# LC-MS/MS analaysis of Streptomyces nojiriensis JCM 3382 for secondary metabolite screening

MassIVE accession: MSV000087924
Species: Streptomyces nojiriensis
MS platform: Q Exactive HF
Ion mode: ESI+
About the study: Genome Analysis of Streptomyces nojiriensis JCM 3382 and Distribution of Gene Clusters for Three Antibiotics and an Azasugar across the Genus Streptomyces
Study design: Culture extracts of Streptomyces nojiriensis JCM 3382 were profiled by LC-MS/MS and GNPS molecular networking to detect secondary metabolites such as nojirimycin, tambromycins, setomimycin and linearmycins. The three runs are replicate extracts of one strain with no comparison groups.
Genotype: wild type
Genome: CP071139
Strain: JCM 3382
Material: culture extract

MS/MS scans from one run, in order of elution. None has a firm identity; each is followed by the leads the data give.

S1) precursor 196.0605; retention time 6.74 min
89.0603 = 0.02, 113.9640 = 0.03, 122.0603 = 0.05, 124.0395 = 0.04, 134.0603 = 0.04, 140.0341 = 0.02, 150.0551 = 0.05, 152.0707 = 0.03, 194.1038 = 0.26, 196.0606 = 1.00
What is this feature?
C9H10NO4+; most likely C9H9NO4 as [M+H]+. No structure assigned.

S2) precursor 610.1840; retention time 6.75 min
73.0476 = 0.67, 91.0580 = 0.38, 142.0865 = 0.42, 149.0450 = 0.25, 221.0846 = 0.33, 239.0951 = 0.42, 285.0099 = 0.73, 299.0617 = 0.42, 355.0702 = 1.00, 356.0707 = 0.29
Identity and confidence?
By mass alone: 149.0450 C5H9O5+, 142.0865 C7H12NO2+. Formula: undetermined. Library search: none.

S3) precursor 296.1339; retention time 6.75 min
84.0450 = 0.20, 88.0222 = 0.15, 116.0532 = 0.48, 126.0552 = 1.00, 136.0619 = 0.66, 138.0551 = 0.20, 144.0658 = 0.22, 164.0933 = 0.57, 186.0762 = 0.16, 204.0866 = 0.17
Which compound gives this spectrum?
Best ion formula, uncertain: C11H22NO8+. (p = 0.58).
Peaks: 84.0450 C4H6NO+; 126.0552 C6H8NO2+; 138.0551 C7H8NO2+; 144.0658 C6H10NO3+; 186.0762 C8H12NO4+; 204.0866 C8H14NO5+ (C3H8O3 lost)
Candidates for C11H21NO8 [M+H]+, with the chance of each: 19% CC(=O)NC1C(OCC(O)CO)OC(CO)C(O)C1O; 4% CC(=O)NC1C(OC(CO)CO)OC(CO)C(O)C1O; 77% something else

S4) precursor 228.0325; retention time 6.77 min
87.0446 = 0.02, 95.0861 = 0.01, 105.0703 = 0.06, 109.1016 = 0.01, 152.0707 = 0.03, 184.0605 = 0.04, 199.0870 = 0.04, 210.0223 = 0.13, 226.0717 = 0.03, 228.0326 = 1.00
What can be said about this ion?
Losses from the precursor: H2O to 210.0223. Formula candidates: C9H10NO4S+ (39% of fragment height). The first would be C9H9NO4S as [M+H]+. If C9H10NO4S+: peaks explained: 210.0223 C9H8NO3S+, 184.0605 C8H10NO4+, 152.0707 C8H10NO2+, 105.0703 C8H9+, 87.0446 C4H7O2+. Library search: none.

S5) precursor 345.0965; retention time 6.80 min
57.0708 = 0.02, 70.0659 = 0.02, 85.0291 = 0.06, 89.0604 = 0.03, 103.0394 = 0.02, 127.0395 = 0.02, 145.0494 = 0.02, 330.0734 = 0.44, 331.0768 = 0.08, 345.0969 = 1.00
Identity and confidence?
Best ion formula, uncertain: C18H17O7+. The call may need more than this one scan. (p = 0.58).
Peaks: 57.0708 C4H9+; 85.0291 C4H5O2+; 89.0604 C4H9O2+; 103.0394 C4H7O3+; 127.0395 C6H7O3+; 145.0494 C6H9O4+; 330.0734 C17H14O7+•; 345.0969 C18H17O7+ (precursor)

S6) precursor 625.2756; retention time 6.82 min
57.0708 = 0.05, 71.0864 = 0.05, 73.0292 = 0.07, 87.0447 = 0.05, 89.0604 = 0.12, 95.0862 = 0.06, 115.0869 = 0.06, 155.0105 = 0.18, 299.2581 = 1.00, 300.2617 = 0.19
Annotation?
Best ion formula, uncertain: C24H51O14P2+. Likely class: Glycerophospholipids. (p = 0.88).
Peaks: 57.0708 C4H9+; 71.0864 C5H11+; 73.0292 C3H5O2+; 87.0447 C4H7O2+; 89.0604 C4H9O2+; 95.0862 C7H11+; 155.0105 C3H8O5P+; 299.2581 C18H35O3+

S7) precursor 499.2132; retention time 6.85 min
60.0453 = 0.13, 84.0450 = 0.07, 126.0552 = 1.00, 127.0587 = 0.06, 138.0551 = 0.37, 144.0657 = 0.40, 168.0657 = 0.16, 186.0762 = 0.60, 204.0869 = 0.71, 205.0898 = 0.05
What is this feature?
Formula candidates: C19H35N2O13+ (79% of fragment height). If C19H35N2O13+: peaks explained: 204.0869 C8H14NO5+, 186.0762 C8H12NO4+, 168.0657 C8H10NO3+, 144.0657 C6H10NO3+, 138.0551 C7H8NO2+, 126.0552 C6H8NO2+, 84.0450 C4H6NO+, 60.0453 C2H6NO+. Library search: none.

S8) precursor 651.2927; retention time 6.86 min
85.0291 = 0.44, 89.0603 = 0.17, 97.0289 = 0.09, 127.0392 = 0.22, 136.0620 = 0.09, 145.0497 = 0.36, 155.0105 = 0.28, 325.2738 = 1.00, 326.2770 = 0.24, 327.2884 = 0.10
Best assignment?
By mass alone: 145.0497 C6H9O4+, 136.0620 C5H6N5+, 127.0392 C6H7O3+, 97.0289 C5H5O2+, 89.0603 C4H9O2+, 85.0291 C4H5O2+. Often a marker: 89.0603 (polyethylene glycol unit); isomers are possible. Formula: undetermined. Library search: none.

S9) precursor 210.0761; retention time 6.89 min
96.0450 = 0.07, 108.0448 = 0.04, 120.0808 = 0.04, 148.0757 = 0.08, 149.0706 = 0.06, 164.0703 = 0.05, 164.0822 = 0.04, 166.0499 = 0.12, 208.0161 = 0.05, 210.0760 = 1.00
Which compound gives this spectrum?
C10H12NO4+; most likely C10H11NO4 as [M+H]+. No structure assigned. (p = 0.82).
Peaks: 96.0450 C5H6NO+; 108.0448 C6H6NO+; 120.0808 C8H10N+ (C2H2O4 lost); 148.0757 C9H10NO+ (CH2O3 lost); 164.0703 C9H10NO2+ (CH2O2 lost); 166.0499 C8H8NO3+ (C2H4O lost); 210.0760 C10H12NO4+ (precursor)

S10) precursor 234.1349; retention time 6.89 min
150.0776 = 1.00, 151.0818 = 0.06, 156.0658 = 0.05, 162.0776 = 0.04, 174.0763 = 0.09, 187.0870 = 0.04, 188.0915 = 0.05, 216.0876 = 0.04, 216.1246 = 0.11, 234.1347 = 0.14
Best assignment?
Best ion formula, uncertain: C11H16N5O+. The call may need more than this one scan. (p = 0.84).
Peaks: 150.0776 C6H8N5+ (C5H8O lost); 216.1246 C11H14N5+ (H2O lost); 234.1347 C11H16N5O+ (precursor)
Candidates for C11H15N5O [M+H]+, with the chance of each: 23% 2-methyl-4-[(9-methylpurin-6-yl)amino]but-2-en-1-ol, CC(=CCNc1ncnc2c1ncn2C)CO; 3% 2-methyl-4-[(7-methylpurin-6-yl)amino]but-2-en-1-ol, CC(=CCNc1ncnc2ncn(C)c12)CO; 3% CC(=CCNc1ncn(C)c2ncnc1-2)CO (in silico); 71% something else

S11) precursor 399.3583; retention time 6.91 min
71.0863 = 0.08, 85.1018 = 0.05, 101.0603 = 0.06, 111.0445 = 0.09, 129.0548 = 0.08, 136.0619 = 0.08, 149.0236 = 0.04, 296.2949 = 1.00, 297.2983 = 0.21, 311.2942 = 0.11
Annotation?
[M+H]+ of C23H46N2O3; probably pendecamaine, CCCCCCCCCCCCCCCC(=O)NCCC[N+](C)(C)CC(=O)[O-] or a near isomer. Likely class: Carboxylic acids and derivatives. (p = 0.81).
Peaks: 71.0863 C5H11+; 85.1018 C6H13+; 101.0603 C5H9O2+; 111.0445 C6H7O2+; 129.0548 C6H9O3+; 296.2949 C19H38NO+
Candidates for C23H46N2O3 [M+H]+, with the chance of each: 81% pendecamaine, CCCCCCCCCCCCCCCC(=O)NCCC[N+](C)(C)CC(=O)[O-]; 19% something else

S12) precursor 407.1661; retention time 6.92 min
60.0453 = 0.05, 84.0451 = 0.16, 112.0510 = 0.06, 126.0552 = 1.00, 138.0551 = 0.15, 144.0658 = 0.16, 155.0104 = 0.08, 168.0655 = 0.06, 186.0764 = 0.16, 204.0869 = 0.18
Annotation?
Tentatively NAGOS-2, CC(=O)NC1C(O)OC(CO)C(OC2OC(CO)C(O)C(O)C2NC(C)=O)C1O (C16H28N2O11, [M+H-H2O]+). Likely class: Organooxygen compounds. (p = 0.64).
Peaks: 60.0453 C2H6NO+; 84.0451 C4H6NO+; 126.0552 C6H8NO2+; 138.0551 C7H8NO2+; 144.0658 C6H10NO3+; 168.0655 C8H10NO3+; 186.0764 C8H12NO4+; 204.0869 C8H14NO5+
Candidates for C16H28N2O11 [M+H-H2O]+, with the chance of each: 64% NAGOS-2, CC(=O)NC1C(O)OC(CO)C(OC2OC(CO)C(O)C(O)C2NC(C)=O)C1O; 7% GlcpNAc-(1->3)-GalpNAc, CC(=O)NC1C(OC2C(O)C(CO)OC(O)C2NC(C)=O)OC(CO)C(O)C1O; 3% CC(=O)NC1C(O)OC(COC2OC(CO)C(O)C(O)C2NC(C)=O)C(O)C1O; 26% something else

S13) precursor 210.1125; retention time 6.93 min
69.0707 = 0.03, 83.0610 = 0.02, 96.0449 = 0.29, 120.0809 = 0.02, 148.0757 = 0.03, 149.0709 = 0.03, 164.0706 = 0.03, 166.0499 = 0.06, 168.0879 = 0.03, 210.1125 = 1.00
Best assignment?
C11H16NO3+; most likely C11H15NO3 as [M+H]+. No structure assigned. (p = 0.82).
Peaks: 69.0707 C5H9+; 96.0449 C5H6NO+; 120.0809 C8H10N+ (C3H6O3 lost); 148.0757 C9H10NO+ (C2H6O2 lost); 164.0706 C9H10NO2+ (C2H6O lost); 166.0499 C8H8NO3+ (C3H8 lost); 210.1125 C11H16NO3+ (precursor)

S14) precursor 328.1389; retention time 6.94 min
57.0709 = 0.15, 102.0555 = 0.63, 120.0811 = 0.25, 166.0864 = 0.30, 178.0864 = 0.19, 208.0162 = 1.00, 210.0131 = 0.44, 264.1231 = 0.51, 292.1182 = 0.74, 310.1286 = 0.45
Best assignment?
C15H22NO7+; most likely C15H21NO7 as [M+H]+. No structure assigned. (p = 0.83).
Peaks: 57.0709 C4H9+; 102.0555 C4H8NO2+; 120.0811 C8H10N+; 166.0864 C9H12NO2+; 178.0864 C10H12NO2+; 264.1231 C14H18NO4+ (CH2O2 + H2O lost); 292.1182 C15H18NO5+ (2 H2O lost); 310.1286 C15H20NO6+ (H2O lost)

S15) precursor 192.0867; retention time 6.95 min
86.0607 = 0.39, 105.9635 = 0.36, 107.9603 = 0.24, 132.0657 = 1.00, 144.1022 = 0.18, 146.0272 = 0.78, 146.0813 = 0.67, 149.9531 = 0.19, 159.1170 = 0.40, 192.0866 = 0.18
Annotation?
C7H14NO5+; most likely C7H13NO5 as [M+H]+. No structure assigned.
